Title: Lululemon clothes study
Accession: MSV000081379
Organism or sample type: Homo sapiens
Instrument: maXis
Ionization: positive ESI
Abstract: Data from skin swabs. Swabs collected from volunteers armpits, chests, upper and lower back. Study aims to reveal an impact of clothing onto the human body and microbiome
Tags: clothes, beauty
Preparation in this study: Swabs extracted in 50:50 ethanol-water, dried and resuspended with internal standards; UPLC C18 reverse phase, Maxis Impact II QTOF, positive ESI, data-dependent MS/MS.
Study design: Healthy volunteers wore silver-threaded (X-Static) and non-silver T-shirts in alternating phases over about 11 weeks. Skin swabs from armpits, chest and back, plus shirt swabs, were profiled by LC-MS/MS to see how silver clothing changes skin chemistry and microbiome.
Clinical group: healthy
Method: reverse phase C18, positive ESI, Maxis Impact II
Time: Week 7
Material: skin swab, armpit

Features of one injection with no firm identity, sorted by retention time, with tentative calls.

add_spectrum(Spectrum="S1", PrecursorMz=279.1313, RtSeconds=160, mz=np.array([86.0974,107.0623,120.0859,135.0784,137.0926,139.0394,152.0311,166.0849,178.0368,180.0193,185.0885,186.0597,189.0433,204.0756,213.0162,218.1065,219.0664,233.1327,235.0676,235.2019,237.0962,246.1191,253.0594,262.1171,279.1312]), i=np.array([20,19,15,16,21,9,17,18,18,23,23,19,18,19,11,20,12,19,14,21,8,11,13,23,100]), ion=["C5H12N+","C6H7N2+","","C7H12NaO+","","C7H7O3+","C5H7NNaO3+","","","","C6H14N2NaO3+ (loss of C6H6O)","","","","","","","","C9H12N2NaO4+ (loss of C3H8)","","","","","","precursor"])
Annotation: Ion formula probably C12H20N2NaO4+. This scan alone may not settle the call.

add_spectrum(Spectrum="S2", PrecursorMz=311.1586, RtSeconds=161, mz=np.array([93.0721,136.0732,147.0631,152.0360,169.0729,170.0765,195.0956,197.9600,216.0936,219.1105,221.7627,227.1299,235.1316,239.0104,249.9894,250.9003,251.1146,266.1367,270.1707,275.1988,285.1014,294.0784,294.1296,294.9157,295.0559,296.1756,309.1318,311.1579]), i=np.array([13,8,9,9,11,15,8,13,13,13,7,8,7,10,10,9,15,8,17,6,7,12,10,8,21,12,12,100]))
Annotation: Ion formula C13H24N2NaO5+; adduct and structure open. Another ion of the same compound would help confirm this.

add_spectrum(Spectrum="S3", PrecursorMz=217.1080, RtSeconds=165, mz=np.array([83.0509,89.0568,99.0440,101.0602,111.0451,113.0600,129.0535,131.0653,131.0858,142.9840,147.0685,155.0243,155.0722,156.0724,159.0446,172.9821,173.0031,173.0822,173.1184,174.0833,177.7899,182.0773,189.0927,199.0979,200.1038,213.9940,215.2398,217.1073]), i=np.array([4,5,2,10,27,4,20,2,3,1,4,2,20,3,4,3,2,47,2,9,2,4,3,10,3,2,2,100]), ion=["C5H7O+","","","C5H9O2+","C6H7O2+","C6H9O2+","C6H9O3+ (loss of C4H8O2)","","","","","","C8H11O3+ (loss of C2H6O2)","","","","","C8H13O4+ (loss of C2H4O)","","","","","","C10H15O4+ (loss of H2O)","","","","precursor"])
Annotation: Tentatively Lactone G (AA-DEG), O=C1CCCCC(=O)OCCOCCO1 (C10H16O5, [M+H]+). This scan alone may not settle the call.
Ranked candidates for C10H16O5 [M+H]+: Lactone G (AA-DEG), O=C1CCCCC(=O)OCCOCCO1: 0.58 | not listed: 0.42

add_spectrum(Spectrum="S4", PrecursorMz=234.1346, RtSeconds=166, mz=np.array([101.0619,111.0421,112.0459,129.0538,147.0633,155.0640,173.0796,174.0859,178.0556,187.0608,199.0966,206.0834,217.0564,217.1071,218.1105,218.1890,218.2390,219.7922,220.8741,234.1353]), i=np.array([8,7,9,10,6,4,20,7,7,9,7,6,6,100,12,9,3,4,3,4]), ion=["","","","C6H9O3+","","","C8H13O4+ (loss of C2H7NO)","","","","C10H15O4+ (loss of H2O + NH3)","","","C10H17O5+ (loss of NH3)","","","","","","precursor"])
Annotation: Tentatively Lactone G (AA-DEG), O=C1CCCCC(=O)OCCOCCO1 (C10H16O5, [M+NH4]+). This scan alone may not settle the call.
Ranked candidates for C10H16O5 [M+NH4]+: Lactone G (AA-DEG), O=C1CCCCC(=O)OCCOCCO1: 0.60 | 6-(2-ethenoxyethoxy)-6-oxohexanoic acid, C=COCCOC(=O)CCCCC(=O)O: 0.03 | not listed: 0.37

add_spectrum(Spectrum="S5", PrecursorMz=217.1073, RtSeconds=167, mz=np.array([111.0423,111.0802,147.0509,155.0695,156.0796,163.9029,171.0569,173.0822,174.0868,186.0133,189.0897,199.0991,209.0613,217.1060]), i=np.array([45,15,23,45,24,26,17,100,29,24,21,12,18,81]), ion=["C6H7O2+","C7H11O+","","C8H11O3+ (loss of C2H6O2)","","","","C8H13O4+ (loss of C2H4O)","","","","","","precursor"])
Annotation: Tentatively Lactone G (AA-DEG), O=C1CCCCC(=O)OCCOCCO1 (C10H16O5, [M+H]+). This scan alone may not settle the call.
Ranked candidates for C10H16O5 [M+H]+: Lactone G (AA-DEG), O=C1CCCCC(=O)OCCOCCO1: 0.58 | not listed: 0.42

add_spectrum(Spectrum="S6", PrecursorMz=311.1581, RtSeconds=167, mz=np.array([115.9966,120.0792,121.0852,123.0533,127.1168,152.0359,182.1174,207.1508,215.0320,222.0562,231.9754,232.1332,233.1299,246.1033,250.1467,251.1391,266.1301,270.0985,275.1391,285.1147,293.1443,294.1431,295.1105,295.1413,303.0037,303.1042,309.1199,311.1601]), i=np.array([9,8,6,9,7,4,5,8,8,5,14,6,11,5,5,10,6,5,6,6,22,6,6,4,7,4,7,100]), ion=["","","C5H13O3+","C4H8N2NaO+","","C7H6NO3+","","C12H19N2O+","","","","C12H19NNaO2+ (loss of CH5NO3)","C13H17N2O2+ (loss of H7NaO3)","","","","","","","","C13H22N2NaO4+ (loss of H2O)","","","","","","","precursor"])
Annotation: Ion C13H24N2NaO5+, likely [M+Na]+ of C13H24N2O5; structure open. Likely class: Carboxylic acids and derivatives. Another ion of the same compound would help confirm this.

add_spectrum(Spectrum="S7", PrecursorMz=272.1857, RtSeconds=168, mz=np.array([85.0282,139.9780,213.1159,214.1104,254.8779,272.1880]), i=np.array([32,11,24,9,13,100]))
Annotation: Ion formula probably C14H26NO4+.

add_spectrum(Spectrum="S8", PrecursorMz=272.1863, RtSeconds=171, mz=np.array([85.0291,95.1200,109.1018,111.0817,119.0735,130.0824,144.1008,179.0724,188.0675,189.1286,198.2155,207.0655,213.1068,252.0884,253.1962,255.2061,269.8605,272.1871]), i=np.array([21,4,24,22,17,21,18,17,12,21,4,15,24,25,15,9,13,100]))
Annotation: Ion formula probably C14H26NO4+. This scan alone may not settle the call.

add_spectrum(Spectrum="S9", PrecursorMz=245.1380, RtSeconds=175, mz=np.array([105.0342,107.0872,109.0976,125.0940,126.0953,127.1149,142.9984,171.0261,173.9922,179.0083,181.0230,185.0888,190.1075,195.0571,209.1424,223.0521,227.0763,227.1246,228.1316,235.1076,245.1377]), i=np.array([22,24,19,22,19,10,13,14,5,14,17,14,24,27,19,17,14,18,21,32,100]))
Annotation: Ion formula probably C12H21O5+. This scan alone may not settle the call. Some main peaks are unassigned, so the spectrum may be mixed.

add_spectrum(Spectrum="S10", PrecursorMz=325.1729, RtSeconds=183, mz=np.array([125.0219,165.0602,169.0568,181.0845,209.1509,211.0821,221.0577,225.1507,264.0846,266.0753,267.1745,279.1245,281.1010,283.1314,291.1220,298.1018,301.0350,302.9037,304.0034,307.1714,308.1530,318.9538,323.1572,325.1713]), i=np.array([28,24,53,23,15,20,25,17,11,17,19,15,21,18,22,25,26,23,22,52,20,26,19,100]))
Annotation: Ion formula C14H26N2NaO5+; adduct and structure open. Another ion of the same compound would help confirm this.

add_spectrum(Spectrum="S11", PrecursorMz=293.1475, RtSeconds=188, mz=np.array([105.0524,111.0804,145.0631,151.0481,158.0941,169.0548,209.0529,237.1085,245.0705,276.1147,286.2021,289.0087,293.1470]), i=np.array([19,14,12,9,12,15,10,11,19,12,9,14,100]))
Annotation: Ion formula probably C13H22N2NaO4+. Another ion of the same compound would help confirm this.

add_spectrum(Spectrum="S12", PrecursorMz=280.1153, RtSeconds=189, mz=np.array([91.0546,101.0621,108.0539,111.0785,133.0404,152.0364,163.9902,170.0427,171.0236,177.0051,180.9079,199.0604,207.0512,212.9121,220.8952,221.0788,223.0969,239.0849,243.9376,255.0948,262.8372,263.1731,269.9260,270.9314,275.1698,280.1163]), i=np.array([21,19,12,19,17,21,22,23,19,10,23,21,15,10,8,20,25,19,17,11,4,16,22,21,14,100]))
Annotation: Ion formula probably C12H19NNaO5+. Another ion of the same compound would help confirm this.

add_spectrum(Spectrum="S13", PrecursorMz=229.2273, RtSeconds=195, mz=np.array([111.9848,184.1700,185.1686,209.0704,229.2292]), i=np.array([11,66,22,13,100]), ion=["","C11H22NO+ (loss of C2H7N)","","","precursor"])
Annotation: Ion formula probably C13H29N2O+.
Ranked candidates for C13H28N2O [M+H]+: N-[2-(dimethylamino)ethyl]nonanamide, CCCCCCCCC(=O)NCCN(C)C: 0.13 | not listed: 0.87

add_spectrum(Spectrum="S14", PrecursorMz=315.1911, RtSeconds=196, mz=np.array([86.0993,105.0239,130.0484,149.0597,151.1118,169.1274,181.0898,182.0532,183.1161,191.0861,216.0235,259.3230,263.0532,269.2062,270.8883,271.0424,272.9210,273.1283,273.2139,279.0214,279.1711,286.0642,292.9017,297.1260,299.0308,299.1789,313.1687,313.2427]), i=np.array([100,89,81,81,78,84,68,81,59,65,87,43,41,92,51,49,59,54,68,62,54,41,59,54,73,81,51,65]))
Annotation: Ion formula probably C15H27N2O5+. This scan alone may not settle the call. Some main peaks are unassigned, so the spectrum may be mixed.

add_spectrum(Spectrum="S15", PrecursorMz=311.0811, RtSeconds=207, mz=np.array([85.0292,92.0518,108.0434,111.0469,125.0955,133.0380,154.0712,156.0113,156.0775,156.1209,157.0131,157.0743,172.0484,229.1185,238.0327,239.0939,240.9729,245.0552,245.1025,251.0994,253.1579,273.0593,280.9175,294.1472,300.9003,306.9377,309.1409,311.0812]), i=np.array([6,7,9,6,5,9,6,24,32,5,7,5,7,5,5,6,5,5,6,7,5,7,7,5,5,5,6,100]), ion=["C4H5O2+","C3H10NS+","C6H6NO+","","C8H13O+","C7H5N2O+","","C6H6NO2S+","C6H10N3O2+","","","","","","","C10H15N4OS+ (loss of C2O3)","","C12H9N2O4+ (loss of H6N2S)","C12H13N4O2+ (loss of H2O2S)","","","","","","","","","precursor"])
Annotation: Tentatively Sulfadimethoxine, COc1cc(NS(=O)(=O)c2ccc(N)cc2)nc(OC)n1 (C12H14N4O4S, [M+H]+). Likely class: Benzene and substituted derivatives.
Ranked candidates for C12H14N4O4S [M+H]+: Sulfadimethoxine, COc1cc(NS(=O)(=O)c2ccc(N)cc2)nc(OC)n1: 0.57 | Sulfadoxine, COc1ncnc(NS(=O)(=O)c2ccc(N)cc2)c1OC: 0.20 | sulphamoprine, COc1cc(OC)nc(NS(=O)(=O)c2ccc(N)cc2)n1: 0.07 | not listed: 0.16

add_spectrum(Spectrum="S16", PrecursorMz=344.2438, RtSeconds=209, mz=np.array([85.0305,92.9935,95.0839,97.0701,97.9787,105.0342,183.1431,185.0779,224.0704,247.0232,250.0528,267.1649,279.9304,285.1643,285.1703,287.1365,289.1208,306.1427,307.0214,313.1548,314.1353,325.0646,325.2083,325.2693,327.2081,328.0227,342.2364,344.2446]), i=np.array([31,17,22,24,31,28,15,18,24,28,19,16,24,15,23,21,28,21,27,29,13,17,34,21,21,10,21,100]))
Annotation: Ion formula probably C18H34NO5+. This scan alone may not settle the call. Some main peaks are unassigned, so the spectrum may be mixed.

add_spectrum(Spectrum="S17", PrecursorMz=285.1818, RtSeconds=216, mz=np.array([84.0422,101.0704,109.0249,111.1247,129.0672,130.0504,130.0683,130.0983,139.1149,139.1502,140.0655,140.1409,147.0760,148.0814,148.1135,152.0487,156.1402,157.0969,179.1551,199.0829,220.9012,222.1342,241.0226,247.0861,266.9601,268.1553,269.1570,285.1789]), i=np.array([7,10,6,7,20,50,11,7,7,12,10,8,38,12,12,11,9,8,10,13,13,8,6,6,13,12,9,100]), ion=["","C4H9N2O+","","","C5H9N2O2+","C5H8NO3+","","","","","","","C5H11N2O3+","","C10H14N+","C11H6N+","C9H18NO+","C7H13N2O2+","C11H19N2+","","","","","","","C14H22NO4+ (loss of NH3)","","precursor"])
Annotation: Ion C14H25N2O4+, likely [M+H]+ of C14H24N2O4; structure open.

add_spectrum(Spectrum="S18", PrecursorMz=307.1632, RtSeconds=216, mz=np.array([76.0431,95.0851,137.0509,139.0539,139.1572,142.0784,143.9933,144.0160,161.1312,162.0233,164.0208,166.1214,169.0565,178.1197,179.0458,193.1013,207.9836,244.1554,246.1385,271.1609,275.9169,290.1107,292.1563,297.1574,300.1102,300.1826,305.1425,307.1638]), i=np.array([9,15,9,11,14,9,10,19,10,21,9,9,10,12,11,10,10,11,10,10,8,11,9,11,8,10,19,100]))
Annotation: Ion formula C14H24N2NaO4+; adduct and structure open. Another ion of the same compound would help confirm this.

add_spectrum(Spectrum="S19", PrecursorMz=285.1814, RtSeconds=217, mz=np.array([97.0937,101.0720,107.0460,111.1141,113.0580,129.0679,130.0500,137.0928,138.0224,139.1119,147.0769,152.8255,156.1413,205.0443,211.1141,218.8192,222.1577,239.1740,239.9168,240.1619,241.1708,245.0490,265.1732,267.1721,268.1582,269.1620,283.1281,285.1814]), i=np.array([5,4,7,6,5,10,36,8,5,11,29,7,9,7,7,5,5,12,5,9,5,7,7,5,17,5,5,100]), ion=["","C4H9N2O+","C2H7N2O3+","","C6H9O2+","","C5H8NO3+","C4H13N2O3+","","C9H15O+","C5H11N2O3+","","","","","","","C13H23N2O2+ (loss of CH2O2)","","C13H22NO3+ (loss of CH3NO)","","","","C14H23N2O3+ (loss of H2O)","","","","precursor"])
Annotation: Ion C14H25N2O4+, likely [M+H]+ of C14H24N2O4; structure open.
